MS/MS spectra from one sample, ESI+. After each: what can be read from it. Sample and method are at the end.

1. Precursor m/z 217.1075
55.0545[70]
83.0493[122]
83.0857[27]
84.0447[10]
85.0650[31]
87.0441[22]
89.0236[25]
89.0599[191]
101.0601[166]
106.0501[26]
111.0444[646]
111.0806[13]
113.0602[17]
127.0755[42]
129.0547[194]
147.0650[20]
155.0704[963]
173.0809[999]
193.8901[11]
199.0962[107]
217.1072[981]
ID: Tentatively Lactone G (AA-DEG), O=C1CCCCC(=O)OCCOCCO1 or a related isomer (C10H16O5, [M+H]+). Eluted at 1.3 min.
Chance of each structure for C10H16O5 [M+H]+: 31% Lactone G (AA-DEG), O=C1CCCCC(=O)OCCOCCO1; 69% other

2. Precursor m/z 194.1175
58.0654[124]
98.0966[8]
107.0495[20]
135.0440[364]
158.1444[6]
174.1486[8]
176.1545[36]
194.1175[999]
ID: Tentatively (4-carboxyphenyl)methyl-trimethylazanium, C[N+](C)(C)Cc1ccc(C(=O)O)cc1 or a related isomer (C11H16NO2, [M]+). Eluted at 1.2 min.
Chance of each structure for C11H16NO2 [M]+: 35% (4-carboxyphenyl)methyl-trimethylazanium, C[N+](C)(C)Cc1ccc(C(=O)O)cc1; 6% (3-carboxyphenyl)methyl-trimethylazanium, C[N+](C)(C)Cc1cccc(C(=O)O)c1; 59% other

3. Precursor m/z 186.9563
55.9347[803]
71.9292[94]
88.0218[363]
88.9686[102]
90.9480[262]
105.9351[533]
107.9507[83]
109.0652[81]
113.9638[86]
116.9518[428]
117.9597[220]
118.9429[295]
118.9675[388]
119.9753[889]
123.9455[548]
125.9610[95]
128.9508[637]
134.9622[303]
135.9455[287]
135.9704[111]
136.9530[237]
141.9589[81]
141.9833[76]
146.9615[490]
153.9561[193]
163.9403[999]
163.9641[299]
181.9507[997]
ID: Likely inorganic or metal-containing ion. Eluted at 1.3 min.

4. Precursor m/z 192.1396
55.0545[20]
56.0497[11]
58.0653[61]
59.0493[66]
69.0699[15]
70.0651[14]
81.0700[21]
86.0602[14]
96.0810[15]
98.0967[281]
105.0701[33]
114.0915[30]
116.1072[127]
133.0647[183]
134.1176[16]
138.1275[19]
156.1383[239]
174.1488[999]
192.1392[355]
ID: Ion formula probably C12H18NO+. This scan alone may not settle the call. Eluted at 1.2 min.

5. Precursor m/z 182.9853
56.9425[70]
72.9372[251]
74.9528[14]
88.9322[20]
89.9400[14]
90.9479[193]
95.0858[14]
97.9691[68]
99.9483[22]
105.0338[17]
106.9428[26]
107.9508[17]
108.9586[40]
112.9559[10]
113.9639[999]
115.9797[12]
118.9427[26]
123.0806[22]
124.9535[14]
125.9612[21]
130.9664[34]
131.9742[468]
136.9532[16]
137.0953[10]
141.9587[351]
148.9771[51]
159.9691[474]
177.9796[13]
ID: Likely inorganic or metal-containing ion. Eluted at 1.2 min.

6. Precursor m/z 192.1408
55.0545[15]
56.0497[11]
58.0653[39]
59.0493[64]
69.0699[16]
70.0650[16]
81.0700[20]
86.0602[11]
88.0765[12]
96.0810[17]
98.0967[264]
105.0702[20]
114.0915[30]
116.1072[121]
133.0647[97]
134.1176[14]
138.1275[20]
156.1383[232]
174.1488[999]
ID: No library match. Formula: undetermined. Fragments with one fitting formula: 116.1072 C6H14NO+, 59.0493 C3H7O+. Eluted at 1.1 min.

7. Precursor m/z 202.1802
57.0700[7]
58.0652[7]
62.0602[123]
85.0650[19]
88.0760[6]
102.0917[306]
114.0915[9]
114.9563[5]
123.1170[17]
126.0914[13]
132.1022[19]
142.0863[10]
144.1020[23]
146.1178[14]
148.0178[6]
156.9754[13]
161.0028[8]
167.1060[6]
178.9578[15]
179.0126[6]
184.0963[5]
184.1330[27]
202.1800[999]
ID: Likely 4-Hydroxy-1-(2-hydroxyethyl)-2,2,6,6-tetramethylpiperidine, CC1(C)CC(O)CC(C)(C)N1CCO (C11H23NO2, [M+H]+). Likely class: Piperidines. Eluted at 1.2 min.
Chance of each structure for C11H23NO2 [M+H]+: 76% 4-Hydroxy-1-(2-hydroxyethyl)-2,2,6,6-tetramethylpiperidine, CC1(C)CC(O)CC(C)(C)N1CCO; 4% 1-(2-hydroxyethyl)-2,2,5,6-tetramethylpiperidin-4-ol, CC1C(O)CC(C)(C)N(CCO)C1C; 4% 1-(2-hydroxyethyl)-2,2,5,5-tetramethylpiperidin-4-ol, CC1(C)CN(CCO)C(C)(C)CC1O; 16% other

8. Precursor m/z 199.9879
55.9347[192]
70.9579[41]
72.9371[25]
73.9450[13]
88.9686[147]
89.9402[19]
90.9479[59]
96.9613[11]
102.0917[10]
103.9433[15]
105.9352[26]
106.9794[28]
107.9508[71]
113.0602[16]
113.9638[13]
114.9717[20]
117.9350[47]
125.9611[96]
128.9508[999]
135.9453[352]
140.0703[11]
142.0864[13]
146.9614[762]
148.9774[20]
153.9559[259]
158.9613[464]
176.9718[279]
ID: Likely inorganic or metal-containing ion. Eluted at 1.3 min.

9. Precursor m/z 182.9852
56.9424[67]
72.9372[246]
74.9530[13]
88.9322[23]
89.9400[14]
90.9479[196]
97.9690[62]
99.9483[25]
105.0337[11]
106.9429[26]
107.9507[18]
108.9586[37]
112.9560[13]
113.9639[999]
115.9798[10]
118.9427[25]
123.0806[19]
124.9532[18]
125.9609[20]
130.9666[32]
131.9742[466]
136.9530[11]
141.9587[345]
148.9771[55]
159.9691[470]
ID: Likely inorganic or metal-containing ion. Eluted at 1.1 min.

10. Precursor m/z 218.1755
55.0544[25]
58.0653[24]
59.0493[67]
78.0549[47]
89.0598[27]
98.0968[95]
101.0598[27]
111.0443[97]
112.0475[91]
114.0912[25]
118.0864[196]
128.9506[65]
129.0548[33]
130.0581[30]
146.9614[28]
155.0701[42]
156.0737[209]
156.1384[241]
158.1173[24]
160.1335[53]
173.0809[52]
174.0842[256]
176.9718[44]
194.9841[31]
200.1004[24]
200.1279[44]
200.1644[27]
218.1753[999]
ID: Ion C11H24NO3+, likely [M+H]+ of C11H23NO3; structure open. Eluted at 1.3 min.

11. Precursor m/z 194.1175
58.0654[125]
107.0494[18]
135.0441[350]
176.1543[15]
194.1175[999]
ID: Tentatively (4-carboxyphenyl)methyl-trimethylazanium, C[N+](C)(C)Cc1ccc(C(=O)O)cc1 or a related isomer (C11H16NO2, [M]+). Eluted at 1.3 min.
Chance of each structure for C11H16NO2 [M]+: 35% (4-carboxyphenyl)methyl-trimethylazanium, C[N+](C)(C)Cc1ccc(C(=O)O)cc1; 6% (3-carboxyphenyl)methyl-trimethylazanium, C[N+](C)(C)Cc1cccc(C(=O)O)c1; 59% other

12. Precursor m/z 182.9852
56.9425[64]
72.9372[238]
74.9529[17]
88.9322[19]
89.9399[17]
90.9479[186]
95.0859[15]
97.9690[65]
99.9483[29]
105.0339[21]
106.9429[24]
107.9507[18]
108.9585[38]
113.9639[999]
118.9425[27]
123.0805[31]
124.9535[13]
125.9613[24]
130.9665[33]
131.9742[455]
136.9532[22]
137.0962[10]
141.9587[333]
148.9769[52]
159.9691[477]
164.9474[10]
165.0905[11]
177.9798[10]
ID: Likely inorganic or metal-containing ion. Eluted at 1.3 min.

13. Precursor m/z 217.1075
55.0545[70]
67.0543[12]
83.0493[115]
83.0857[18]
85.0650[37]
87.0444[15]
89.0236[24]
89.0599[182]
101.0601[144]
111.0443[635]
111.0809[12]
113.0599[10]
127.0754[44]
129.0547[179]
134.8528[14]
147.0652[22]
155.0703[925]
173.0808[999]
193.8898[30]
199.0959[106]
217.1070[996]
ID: Ion C10H17O5+, likely [M+H]+ of C10H16O5; structure open. Eluted at 1.0 min.
Chance of each structure: 29% Lactone G (AA-DEG), O=C1CCCCC(=O)OCCOCCO1 as [M+H]+; 5% bis(2-hydroxyethyl) hexanedioate, O=C(CCCCC(=O)OCCO)OCCO as [M+H-H2O]+; 66% other

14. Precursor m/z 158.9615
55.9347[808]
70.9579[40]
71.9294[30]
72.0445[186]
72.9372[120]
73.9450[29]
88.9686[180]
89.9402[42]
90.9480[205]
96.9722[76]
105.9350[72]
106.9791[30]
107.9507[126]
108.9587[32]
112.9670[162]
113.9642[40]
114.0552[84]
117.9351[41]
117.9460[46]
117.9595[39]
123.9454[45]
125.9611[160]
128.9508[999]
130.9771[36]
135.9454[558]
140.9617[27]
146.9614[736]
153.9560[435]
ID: Likely inorganic or metal-containing ion. Eluted at 1.3 min.

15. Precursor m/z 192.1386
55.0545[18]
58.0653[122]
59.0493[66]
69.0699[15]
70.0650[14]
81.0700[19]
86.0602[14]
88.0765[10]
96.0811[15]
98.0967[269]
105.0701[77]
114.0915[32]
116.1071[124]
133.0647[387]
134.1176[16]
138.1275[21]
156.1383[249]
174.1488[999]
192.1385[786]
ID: Ion formula C12H18NO+; adduct and structure open. This scan alone may not settle the call. Eluted at 1.3 min.

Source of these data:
Study organism: Cyanobacteria
MS platform: Q Exactive
Study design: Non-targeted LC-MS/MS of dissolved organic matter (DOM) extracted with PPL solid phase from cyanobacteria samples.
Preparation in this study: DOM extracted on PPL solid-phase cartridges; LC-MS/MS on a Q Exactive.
Material: dissolved organic matter PPL extract
Extract: PPL solid phase extraction
Data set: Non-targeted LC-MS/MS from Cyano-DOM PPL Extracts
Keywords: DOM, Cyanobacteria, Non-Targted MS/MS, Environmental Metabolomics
